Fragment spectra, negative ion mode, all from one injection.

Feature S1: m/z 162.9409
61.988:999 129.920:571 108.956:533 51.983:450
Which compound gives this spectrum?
Reads as inorganic or metal-containing ion. Estimated probability 0.65. The spectrum may be mixed. Eluted at 0.4 min. CE 53.

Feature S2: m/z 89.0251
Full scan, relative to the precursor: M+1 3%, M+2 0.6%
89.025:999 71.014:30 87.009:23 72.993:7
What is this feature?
C3H5O3-; most likely C3H6O3 as [M-H]-. No structure assigned. Estimated probability 0.84. Eluted at 0.6 min. CE 53.
Structure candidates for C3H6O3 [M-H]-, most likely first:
- 12% Lactic acid, CC(O)C(=O)O
- 8% 1,1-dihydroxypropan-2-one, CC(=O)C(O)O
- 6% Dihydroxyacetone, O=C(CO)CO
- 5% prop-2-ene-1,1,2-triol, C=C(O)C(O)O
- 4% 3,3-dihydroxypropanal, O=CCC(O)O
- 65% other

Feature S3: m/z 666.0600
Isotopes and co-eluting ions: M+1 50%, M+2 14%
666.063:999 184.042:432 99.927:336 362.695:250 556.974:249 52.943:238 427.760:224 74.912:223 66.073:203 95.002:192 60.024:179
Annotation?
Reads as inorganic or metal-containing ion. Estimated probability 0.65. Eluted at 0.6 min. CE 53.

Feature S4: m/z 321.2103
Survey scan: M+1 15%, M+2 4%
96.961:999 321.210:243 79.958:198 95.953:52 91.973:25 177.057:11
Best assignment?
C16H33O4S-; most likely C16H34O4S as [M-H]-. No structure assigned. Likely class: Organic sulfuric acids and derivatives. A better scan would help confirm this. Estimated probability 0.91. Eluted at 0.8 min. CE 53.

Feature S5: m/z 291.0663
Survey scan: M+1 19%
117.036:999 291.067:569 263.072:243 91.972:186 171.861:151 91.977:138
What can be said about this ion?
[M-H]- of C18H12O4, probably Polyporic acid, O=C1C(O)=C(c2ccccc2)C(=O)C(O)=C1c1ccccc1. Eluted at 1.2 min. CE 53.

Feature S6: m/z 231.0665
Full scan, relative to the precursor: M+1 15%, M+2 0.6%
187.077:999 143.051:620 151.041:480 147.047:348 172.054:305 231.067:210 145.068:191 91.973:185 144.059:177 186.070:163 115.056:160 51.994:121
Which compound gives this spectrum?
Precursor loses CO2 to 187.077, C3H2O3 to 145.068. Eluted at 1.3 min. CE 53.

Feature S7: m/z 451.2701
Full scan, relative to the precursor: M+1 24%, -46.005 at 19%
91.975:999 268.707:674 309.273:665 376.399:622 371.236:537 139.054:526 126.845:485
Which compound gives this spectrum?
Best ion formula, uncertain: C25H39O7-. A better scan would help confirm this. Much of the strong signal is not assigned to this ion. Eluted at 1.3 min. CE 53.

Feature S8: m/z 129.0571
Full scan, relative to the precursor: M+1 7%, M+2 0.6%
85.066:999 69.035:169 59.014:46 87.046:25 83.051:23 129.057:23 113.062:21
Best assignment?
Unassigned. Eluted at 1.4 min. CE 53.

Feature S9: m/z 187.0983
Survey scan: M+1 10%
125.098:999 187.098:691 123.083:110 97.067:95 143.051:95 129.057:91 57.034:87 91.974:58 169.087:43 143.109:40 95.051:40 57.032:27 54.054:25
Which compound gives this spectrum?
Precursor loses CH2O2 + H2O to 123.083. Eluted at 1.4 min. CE 53.

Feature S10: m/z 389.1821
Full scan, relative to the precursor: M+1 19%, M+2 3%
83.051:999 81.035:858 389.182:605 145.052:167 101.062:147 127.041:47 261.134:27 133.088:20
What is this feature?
Ranked ion formulas (unconfirmed): C19H25N4O5-, score 0.81. Top candidate: [M-H]- of C19H26N4O5. Eluted at 1.5 min. CE 53.

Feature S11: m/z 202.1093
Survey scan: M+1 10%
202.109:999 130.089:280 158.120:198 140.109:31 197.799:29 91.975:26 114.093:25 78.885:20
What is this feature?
Precursor loses CO2 to 158.120. Eluted at 1.5 min. CE 53.

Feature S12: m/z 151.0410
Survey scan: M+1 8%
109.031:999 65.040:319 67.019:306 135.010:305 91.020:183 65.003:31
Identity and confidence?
The ion is C8H7O3-. Eluted at 1.5 min. CE 53.

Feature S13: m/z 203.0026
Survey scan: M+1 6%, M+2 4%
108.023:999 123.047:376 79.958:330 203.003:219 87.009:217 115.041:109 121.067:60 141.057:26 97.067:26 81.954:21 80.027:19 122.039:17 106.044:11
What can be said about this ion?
Precursor loses SO3 to 123.047. Eluted at 1.6 min. CE 53.

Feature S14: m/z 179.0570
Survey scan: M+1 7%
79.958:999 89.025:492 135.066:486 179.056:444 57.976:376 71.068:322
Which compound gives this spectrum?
Best ion formula, uncertain: C7H7N4O2-. Much of the strong signal is not assigned to this ion. Eluted at 1.6 min. CE 53.

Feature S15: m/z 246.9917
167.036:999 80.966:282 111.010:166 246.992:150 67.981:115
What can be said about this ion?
C8H7O7S-; most likely C8H8O7S as [M-H]-. No structure assigned. Likely class: Benzene and substituted derivatives. A better scan would help confirm this. Estimated probability 0.89. Eluted at 1.6 min. CE 53.
Structure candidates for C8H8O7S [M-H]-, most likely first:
- 10% COC(=O)c1ccc(O)c(OS(=O)(=O)O)c1 (in silico)
- 7% COC(=O)c1ccc(OS(=O)(=O)O)c(O)c1 (in silico)
- 83% other

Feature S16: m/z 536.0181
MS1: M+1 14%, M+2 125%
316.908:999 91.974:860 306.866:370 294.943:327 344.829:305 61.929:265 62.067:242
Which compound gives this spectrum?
Reads as inorganic or metal-containing ion. Estimated probability 0.65. Eluted at 1.8 min. CE 53.

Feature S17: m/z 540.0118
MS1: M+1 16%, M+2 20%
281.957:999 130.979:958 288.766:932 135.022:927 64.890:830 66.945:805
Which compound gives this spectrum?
Reads as inorganic or metal-containing ion. Estimated probability 0.65. Eluted at 1.8 min. CE 53.

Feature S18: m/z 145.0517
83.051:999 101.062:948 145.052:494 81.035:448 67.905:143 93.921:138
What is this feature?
Precursor loses CO2 to 101.062. Eluted at 1.9 min. CE 53.

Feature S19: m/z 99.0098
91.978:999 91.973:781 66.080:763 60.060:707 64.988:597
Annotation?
Reads as inorganic or metal-containing ion. Estimated probability 0.65. Eluted at 2.1 min. CE 53.

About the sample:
Organism or sample type: Rattus norvegicus
Instrument: Thermo Q Exactive Orbitrap
Treatment: vehicle (saline)
Material: serum
Health: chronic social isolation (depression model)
Time: 3 weeks treatment
Run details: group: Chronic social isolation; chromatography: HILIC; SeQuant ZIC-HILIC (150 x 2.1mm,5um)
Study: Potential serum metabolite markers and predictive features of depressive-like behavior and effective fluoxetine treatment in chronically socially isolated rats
